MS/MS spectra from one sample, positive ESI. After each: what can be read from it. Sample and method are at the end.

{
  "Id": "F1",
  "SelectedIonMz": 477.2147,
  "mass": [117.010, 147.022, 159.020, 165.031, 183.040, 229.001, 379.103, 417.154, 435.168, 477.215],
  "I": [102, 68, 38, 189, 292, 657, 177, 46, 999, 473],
  "annotation": ["", "", "", "C5H10O4P+", "", "C5H11O6P2+", "", "", "C19H33O7P2+", "C22H39O7P2+ (precursor)"]
}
Tentative composition C22H39O7P2+. Class: Benzene and substituted derivatives. Confidence 0.74. RT 1.8 min.

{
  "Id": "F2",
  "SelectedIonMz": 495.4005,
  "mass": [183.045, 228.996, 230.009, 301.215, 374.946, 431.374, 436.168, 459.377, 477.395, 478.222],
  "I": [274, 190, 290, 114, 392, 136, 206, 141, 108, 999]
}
Tentative composition C30H55O5+. This scan alone may not settle the call. RT 1.8 min.

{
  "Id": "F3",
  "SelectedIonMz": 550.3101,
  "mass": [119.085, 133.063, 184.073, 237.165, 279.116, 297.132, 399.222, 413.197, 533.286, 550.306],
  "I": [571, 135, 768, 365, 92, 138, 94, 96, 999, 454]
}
Precursor loses NH3 to 533.286. Small ions: 119.085 C9H11+. Tentative formulas, best first: C28H44N3O8+ (87% of fragment height). RT 1.8 min.

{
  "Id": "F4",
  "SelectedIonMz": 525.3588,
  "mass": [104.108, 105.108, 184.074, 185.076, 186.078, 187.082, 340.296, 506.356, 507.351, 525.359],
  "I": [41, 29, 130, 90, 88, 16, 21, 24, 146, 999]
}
Precursor loses H2O to 507.351. Small ions: 104.108 C5H14NO+. Tentative formulas, best first: C27H49N4O6+ (72% of fragment height). RT 1.8 min.

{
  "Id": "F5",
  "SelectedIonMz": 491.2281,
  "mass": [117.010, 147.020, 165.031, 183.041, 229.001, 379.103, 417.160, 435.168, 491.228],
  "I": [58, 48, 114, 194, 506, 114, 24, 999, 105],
  "annotation": ["", "C5H8O3P+", "C5H10O4P+", "", "C5H11O6P2+", "C15H25O7P2+", "", "C19H33O7P2+", "C23H41O7P2+ (precursor)"]
}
Tentative composition C23H41O7P2+. Class: Benzene and substituted derivatives. Confidence 0.59. RT 1.9 min.

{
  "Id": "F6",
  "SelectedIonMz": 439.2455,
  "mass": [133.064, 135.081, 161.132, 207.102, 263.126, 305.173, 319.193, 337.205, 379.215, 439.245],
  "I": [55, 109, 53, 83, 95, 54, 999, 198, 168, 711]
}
Small ions: 161.132 C12H17+, 135.081 C9H11O+. RT 1.9 min.

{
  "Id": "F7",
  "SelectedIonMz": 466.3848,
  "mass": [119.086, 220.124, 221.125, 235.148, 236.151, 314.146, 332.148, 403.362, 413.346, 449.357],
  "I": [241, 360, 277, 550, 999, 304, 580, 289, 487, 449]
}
Tentative composition C28H52NO4+. RT 1.9 min.

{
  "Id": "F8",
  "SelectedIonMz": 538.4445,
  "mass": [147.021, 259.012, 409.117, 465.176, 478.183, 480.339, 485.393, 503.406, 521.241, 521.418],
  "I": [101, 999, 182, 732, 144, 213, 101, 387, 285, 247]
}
Likely formula C32H56O5 ([M+NH4]+, ion C32H60NO5+). Much of the strong signal is not assigned to this ion. RT 2.0 min.

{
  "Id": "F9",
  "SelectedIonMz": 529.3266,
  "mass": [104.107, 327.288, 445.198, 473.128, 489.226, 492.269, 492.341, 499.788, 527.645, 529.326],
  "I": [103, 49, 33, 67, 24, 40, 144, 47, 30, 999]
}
Small ions: 104.107 C5H14NO+. RT 2.0 min.

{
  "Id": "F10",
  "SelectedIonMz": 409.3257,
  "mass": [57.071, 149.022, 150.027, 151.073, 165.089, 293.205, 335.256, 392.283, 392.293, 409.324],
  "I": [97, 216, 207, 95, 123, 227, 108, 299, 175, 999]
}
Small ions: 57.071 C4H9+. RT 2.0 min.

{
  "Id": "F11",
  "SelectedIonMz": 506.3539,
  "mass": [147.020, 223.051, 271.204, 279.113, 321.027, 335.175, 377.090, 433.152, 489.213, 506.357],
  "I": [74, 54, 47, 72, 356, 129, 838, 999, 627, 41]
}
Tentative composition C26H53NO6P+. Much of the strong signal is not assigned to this ion. RT 2.1 min.

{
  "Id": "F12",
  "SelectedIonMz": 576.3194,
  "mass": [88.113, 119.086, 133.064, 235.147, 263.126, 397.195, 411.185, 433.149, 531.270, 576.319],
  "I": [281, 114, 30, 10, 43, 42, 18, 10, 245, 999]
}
Small ions: 119.086 C9H11+, 88.113 C5H14N+. RT 2.1 min.

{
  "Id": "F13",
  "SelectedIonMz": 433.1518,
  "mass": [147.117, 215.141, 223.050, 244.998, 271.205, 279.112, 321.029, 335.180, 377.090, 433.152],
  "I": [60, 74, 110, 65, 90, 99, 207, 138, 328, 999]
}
Precursor loses C4H8 to 377.090. Small ions: 147.117 C11H15+. RT 2.2 min.

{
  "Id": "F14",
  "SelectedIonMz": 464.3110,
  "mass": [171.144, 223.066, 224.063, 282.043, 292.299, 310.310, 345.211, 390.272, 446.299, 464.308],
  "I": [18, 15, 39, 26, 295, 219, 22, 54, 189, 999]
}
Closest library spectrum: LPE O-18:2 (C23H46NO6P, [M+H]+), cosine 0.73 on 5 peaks; too weak to name it. RT 2.2 min.

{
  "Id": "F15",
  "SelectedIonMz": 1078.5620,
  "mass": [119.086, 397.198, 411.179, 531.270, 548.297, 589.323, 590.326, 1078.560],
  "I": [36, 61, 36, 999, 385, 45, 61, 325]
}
Tentative composition C66H80NO12+. Another ion of the same compound would help confirm this. Much of the strong signal is not assigned to this ion. RT 2.2 min.

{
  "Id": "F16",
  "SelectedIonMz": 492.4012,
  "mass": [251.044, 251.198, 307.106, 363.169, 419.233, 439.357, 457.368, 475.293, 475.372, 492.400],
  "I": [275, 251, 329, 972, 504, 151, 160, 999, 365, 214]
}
Tentative composition C30H54NO4+. This spectrum alone may not be enough to confirm it. Much of the strong signal is not assigned to this ion. RT 2.2 min.

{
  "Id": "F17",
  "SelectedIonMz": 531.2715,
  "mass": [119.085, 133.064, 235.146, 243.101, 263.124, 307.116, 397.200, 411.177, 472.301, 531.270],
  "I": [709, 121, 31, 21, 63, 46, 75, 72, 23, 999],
  "annotation": ["C9H11+", "C9H9O+", "C18H19+", "", "", "C16H19O6+", "C24H29O5+", "C24H27O6+", "", "C33H39O6+ (precursor)"]
}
Tentative composition C33H39O6+. Another ion of the same compound would help confirm this. Confidence 0.66. RT 2.2 min.

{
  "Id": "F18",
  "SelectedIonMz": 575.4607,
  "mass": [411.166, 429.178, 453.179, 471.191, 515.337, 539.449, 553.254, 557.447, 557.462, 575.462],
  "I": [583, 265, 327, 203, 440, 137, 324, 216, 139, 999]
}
Tentative composition C36H63O5+. This scan alone may not settle the call. RT 2.2 min.

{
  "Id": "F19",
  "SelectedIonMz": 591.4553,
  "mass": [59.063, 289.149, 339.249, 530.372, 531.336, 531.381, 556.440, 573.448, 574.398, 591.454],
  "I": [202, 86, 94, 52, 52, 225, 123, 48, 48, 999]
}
The ion is C34H64NaO6+. Another ion of the same compound would help confirm this. RT 2.2 min.

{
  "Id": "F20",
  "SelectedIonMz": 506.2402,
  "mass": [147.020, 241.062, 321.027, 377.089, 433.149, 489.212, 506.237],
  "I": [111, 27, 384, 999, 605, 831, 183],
  "annotation": ["C5H8O3P+", "", "C11H15O7P2+", "C15H23O7P2+", "", "C23H39O7P2+", "C23H42NO7P2+ (precursor)"]
}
Likely formula C23H38O7P2 ([M+NH4]+, ion C23H42NO7P2+). Confidence 0.81. RT 2.3 min.
Structure candidates for C23H38O7P2 [M+NH4]+, most likely first: CC(C)(C)c1cc(C(C)(C)C)c(OP2OCC3(CO2)COP(=O)(O)OC3)c(C(C)(C)C)c1 (in silico): 18%; something else: 82%

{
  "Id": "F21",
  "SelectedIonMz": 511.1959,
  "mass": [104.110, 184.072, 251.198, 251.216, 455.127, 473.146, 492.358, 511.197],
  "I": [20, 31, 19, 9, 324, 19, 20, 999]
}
Tentative composition C23H38NaO7P2+. Another ion of the same compound would help confirm this. RT 2.3 min.

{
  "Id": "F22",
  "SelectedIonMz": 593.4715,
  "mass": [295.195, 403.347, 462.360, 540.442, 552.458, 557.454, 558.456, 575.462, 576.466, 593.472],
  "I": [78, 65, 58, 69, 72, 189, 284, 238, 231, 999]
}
The ion is C36H65O6+. This scan alone may not settle the call. RT 2.3 min.

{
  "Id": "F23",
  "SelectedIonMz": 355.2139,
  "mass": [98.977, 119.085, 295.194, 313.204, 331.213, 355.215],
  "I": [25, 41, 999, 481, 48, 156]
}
Precursor loses C2H2O to 313.204, C2H4O2 to 295.194. Tentative formulas, best first: C17H31N4O2S+ (96% of fragment height). RT 2.3 min.

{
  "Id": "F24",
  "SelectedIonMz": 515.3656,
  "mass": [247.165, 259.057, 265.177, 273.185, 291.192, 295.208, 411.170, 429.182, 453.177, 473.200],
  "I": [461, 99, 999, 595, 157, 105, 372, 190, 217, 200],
  "annotation": ["C14H24NaO2+", "", "C14H26NaO3+", "C18H25O2+", "C16H28NaO3+", "", "", "", "", ""]
}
Likely formula C30H52O5 ([M+Na]+, ion C30H52NaO5+). Confidence 0.72. RT 2.3 min.

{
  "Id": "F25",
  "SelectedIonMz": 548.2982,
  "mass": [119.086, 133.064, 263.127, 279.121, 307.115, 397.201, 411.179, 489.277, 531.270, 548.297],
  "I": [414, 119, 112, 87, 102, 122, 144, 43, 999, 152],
  "annotation": ["C9H11+", "C9H9O+", "C15H19O4+", "C15H19O5+", "C16H19O6+", "C24H29O5+", "C24H27O6+", "", "C33H39O6+", "C33H42NO6+ (precursor)"]
}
Likely formula C33H38O6 ([M+NH4]+, ion C33H42NO6+). Confidence 0.90. RT 2.3 min.

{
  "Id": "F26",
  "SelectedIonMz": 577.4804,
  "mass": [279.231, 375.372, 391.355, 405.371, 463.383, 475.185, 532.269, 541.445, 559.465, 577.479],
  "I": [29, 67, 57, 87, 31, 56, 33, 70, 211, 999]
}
Tentative composition C36H65O5+. This scan alone may not settle the call. RT 2.3 min.

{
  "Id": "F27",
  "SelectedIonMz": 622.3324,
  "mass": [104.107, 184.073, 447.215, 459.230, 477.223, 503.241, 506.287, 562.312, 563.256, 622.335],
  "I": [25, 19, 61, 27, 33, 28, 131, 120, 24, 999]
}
Precursor loses C2H4O2 to 562.312. Small ions: 104.107 C5H14NO+. RT 2.3 min.

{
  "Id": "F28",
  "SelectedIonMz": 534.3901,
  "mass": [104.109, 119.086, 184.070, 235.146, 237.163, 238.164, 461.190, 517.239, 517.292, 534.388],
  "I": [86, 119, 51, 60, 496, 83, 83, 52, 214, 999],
  "annotation": ["", "C9H11+", "", "C11H24O3P+", "C18H21+", "", "", "", "", "C28H57NO6P+ (precursor)"]
}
Tentative composition C28H57NO6P+. This scan alone may not settle the call. Confidence 0.72. RT 2.3 min.

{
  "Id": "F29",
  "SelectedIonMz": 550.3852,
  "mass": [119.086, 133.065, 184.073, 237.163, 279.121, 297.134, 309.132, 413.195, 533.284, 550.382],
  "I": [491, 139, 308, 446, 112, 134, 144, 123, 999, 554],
  "annotation": ["C9H11+", "C9H9O+", "C5H15NO4P+", "C18H21+", "", "", "", "", "", "C28H57NO7P+ (precursor)"]
}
The ion is C28H57NO7P+. This scan alone may not settle the call. Confidence 0.93. RT 2.3 min.

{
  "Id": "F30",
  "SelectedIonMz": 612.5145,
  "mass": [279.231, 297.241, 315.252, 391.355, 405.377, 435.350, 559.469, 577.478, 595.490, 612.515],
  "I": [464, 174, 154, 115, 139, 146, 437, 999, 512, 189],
  "annotation": ["C18H31O2+", "C18H33O3+", "C18H35O4+", "C26H47O2+", "", "", "C36H63O4+", "C36H65O5+", "C36H67O6+", "C36H70NO6+ (precursor)"]
}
Likely formula C36H66O6 ([M+NH4]+, ion C36H70NO6+). Confidence 0.85. RT 2.5 min.

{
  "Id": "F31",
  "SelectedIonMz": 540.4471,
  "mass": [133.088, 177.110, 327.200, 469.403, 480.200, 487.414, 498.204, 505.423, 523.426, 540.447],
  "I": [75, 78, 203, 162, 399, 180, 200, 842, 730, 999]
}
Tentative composition C29H58N5O4+. This spectrum alone may not be enough to confirm it. RT 2.6 min.

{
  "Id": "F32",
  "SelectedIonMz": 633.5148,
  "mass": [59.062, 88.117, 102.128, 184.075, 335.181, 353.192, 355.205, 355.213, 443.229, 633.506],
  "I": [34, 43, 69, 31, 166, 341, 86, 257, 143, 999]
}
Tentative composition C38H69N2O5+. Another ion of the same compound would help confirm this. RT 2.6 min.

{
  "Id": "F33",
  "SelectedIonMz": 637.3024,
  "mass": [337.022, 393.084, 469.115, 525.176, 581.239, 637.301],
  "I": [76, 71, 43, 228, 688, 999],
  "annotation": ["C11H15O8P2+", "C15H23O8P2+", "C21H27O8P2+", "C25H35O8P2+", "C29H43O8P2+", "C33H51O8P2+ (precursor)"]
}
Tentative composition C33H51O8P2+. Another ion of the same compound would help confirm this. Confidence 0.76. RT 2.6 min.

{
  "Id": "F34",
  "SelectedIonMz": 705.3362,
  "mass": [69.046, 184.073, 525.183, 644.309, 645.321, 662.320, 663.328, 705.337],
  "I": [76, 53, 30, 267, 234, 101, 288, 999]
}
Precursor loses C2H2O to 663.328, C2H4O2 to 645.321. Tentative formulas, best first: C42H48F3O6+ (89% of fragment height). The first would be C42H47F3O6 as [M+H]+. Assuming C42H48F3O6+: fragments: 663.328 C40H46F3O5+, 645.321 C40H44F3O4+, 525.183 C30H28F3O5+. RT 2.6 min.

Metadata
Sample origin: Homo sapiens
Clinical group: control
Material: plasma
Title: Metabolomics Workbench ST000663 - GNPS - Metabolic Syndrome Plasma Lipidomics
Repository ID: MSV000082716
